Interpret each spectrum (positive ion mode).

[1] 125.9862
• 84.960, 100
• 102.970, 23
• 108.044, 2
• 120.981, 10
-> Likely calcium adduct ion: CaC3H4NO2+. (p = 0.65). RT 1.4 min.

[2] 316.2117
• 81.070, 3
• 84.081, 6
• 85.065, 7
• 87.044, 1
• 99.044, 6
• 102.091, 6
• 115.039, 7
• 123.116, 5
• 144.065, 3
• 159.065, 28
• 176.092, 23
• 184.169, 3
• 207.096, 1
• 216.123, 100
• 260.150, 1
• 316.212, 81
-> Tentatively COC(=O)CCC(=O)OCCN1C(C)(C)CC(O)CC1(C)C (C16H29NO5, [M+H]+). (p = 0.66). RT 1.4 min.
Ranked candidates for C16H29NO5 [M+H]+: COC(=O)CCC(=O)OCCN1C(C)(C)CC(O)CC1(C)C (0.66); C=C(CC(=O)OC)OOCCN1C(C)(C)CC(O)CC1(C)C (0.06); COC(=O)CCC(=O)OCCN1C(C)(C)CCC(O)C1(C)C (0.03); something else (0.25)
Peaks: 84.081 C5H10N+; 85.065 C5H9O+; 99.044 C5H7O2+; 102.091 C5H12NO+; 115.039 C5H7O3+; 123.116 C9H15+; 159.065 C7H11O4+; 176.092 C7H14NO4+; 216.123 C10H18NO4+; 316.212 C16H30NO5+ (precursor)

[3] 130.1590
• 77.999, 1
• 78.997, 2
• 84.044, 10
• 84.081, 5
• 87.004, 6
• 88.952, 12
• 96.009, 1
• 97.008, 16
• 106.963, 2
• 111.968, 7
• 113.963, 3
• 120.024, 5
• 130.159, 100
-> Tentative composition C8H20N+. RT 1.5 min.

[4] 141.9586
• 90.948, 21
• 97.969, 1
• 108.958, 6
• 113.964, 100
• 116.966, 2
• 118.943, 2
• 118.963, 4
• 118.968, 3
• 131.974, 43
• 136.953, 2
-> Reads as inorganic or metal-containing ion. (p = 0.80). RT 1.5 min.

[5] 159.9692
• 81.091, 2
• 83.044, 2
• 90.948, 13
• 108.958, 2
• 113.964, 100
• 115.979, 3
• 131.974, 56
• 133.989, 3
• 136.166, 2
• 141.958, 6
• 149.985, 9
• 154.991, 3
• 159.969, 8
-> Reads as inorganic or metal-containing ion. (p = 0.80). RT 1.5 min.

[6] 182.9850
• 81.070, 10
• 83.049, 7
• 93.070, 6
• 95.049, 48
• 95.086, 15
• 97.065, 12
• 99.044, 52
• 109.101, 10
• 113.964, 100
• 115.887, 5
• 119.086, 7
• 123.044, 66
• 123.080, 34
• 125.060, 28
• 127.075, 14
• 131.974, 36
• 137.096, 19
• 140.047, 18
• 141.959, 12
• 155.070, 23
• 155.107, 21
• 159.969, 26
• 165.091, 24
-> Likely iron adduct ion: FeC5H7N2O2+. This scan alone may not settle the call. (p = 0.85). RT 1.5 min.

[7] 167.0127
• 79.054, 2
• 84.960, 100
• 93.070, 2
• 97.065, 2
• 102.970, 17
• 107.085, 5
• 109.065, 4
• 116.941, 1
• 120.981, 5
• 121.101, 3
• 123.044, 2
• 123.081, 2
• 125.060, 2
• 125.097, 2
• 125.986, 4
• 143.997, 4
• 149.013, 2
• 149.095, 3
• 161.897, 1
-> Likely calcium adduct ion: CaC5H7N2O2+. (p = 0.54). RT 1.5 min.

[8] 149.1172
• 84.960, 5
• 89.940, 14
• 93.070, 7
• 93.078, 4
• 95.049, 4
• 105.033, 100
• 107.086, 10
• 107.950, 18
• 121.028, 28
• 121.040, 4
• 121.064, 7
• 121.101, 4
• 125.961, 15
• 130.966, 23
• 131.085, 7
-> Tentative composition C7H17O3+. RT 1.7 min.

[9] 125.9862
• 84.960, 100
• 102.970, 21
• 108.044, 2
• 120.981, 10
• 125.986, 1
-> Likely calcium adduct ion: CaC3H4NO2+. (p = 0.65). RT 1.7 min.

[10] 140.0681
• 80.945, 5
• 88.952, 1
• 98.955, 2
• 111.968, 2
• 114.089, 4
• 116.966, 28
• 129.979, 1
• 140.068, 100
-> Reads as inorganic or metal-containing ion. (p = 0.80). RT 1.7 min.

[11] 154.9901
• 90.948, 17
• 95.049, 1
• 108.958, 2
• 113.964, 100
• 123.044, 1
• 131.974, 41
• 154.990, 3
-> Reads as inorganic or metal-containing ion. (p = 0.80). RT 1.8 min.

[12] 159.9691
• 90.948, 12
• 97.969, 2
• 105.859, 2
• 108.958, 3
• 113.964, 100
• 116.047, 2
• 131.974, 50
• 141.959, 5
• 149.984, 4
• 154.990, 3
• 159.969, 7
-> Reads as inorganic or metal-containing ion. (p = 0.80). RT 1.9 min.

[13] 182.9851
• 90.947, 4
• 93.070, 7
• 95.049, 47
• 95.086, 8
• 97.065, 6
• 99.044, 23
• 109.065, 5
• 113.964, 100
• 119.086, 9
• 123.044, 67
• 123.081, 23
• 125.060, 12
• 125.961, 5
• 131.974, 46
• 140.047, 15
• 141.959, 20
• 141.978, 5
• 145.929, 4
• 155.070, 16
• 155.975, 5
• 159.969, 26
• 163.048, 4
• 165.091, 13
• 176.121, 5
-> Likely iron adduct ion: FeC5H7N2O2+. This scan alone may not settle the call. (p = 0.92). RT 1.9 min.

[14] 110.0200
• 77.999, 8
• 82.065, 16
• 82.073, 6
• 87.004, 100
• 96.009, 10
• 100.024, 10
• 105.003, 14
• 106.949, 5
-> Likely magnesium adduct ion: MgC2H4N3O+. This scan alone may not settle the call. (p = 0.90). RT 2.0 min.

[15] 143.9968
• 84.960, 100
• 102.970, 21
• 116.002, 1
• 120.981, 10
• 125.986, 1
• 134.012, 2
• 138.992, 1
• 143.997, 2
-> Likely calcium adduct ion: CaC4H5N2Na+. (p = 0.80). RT 2.1 min.

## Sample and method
Instrument: Q Exactive
Run type: blank
Dataset: Homechem LCMS data
Keywords: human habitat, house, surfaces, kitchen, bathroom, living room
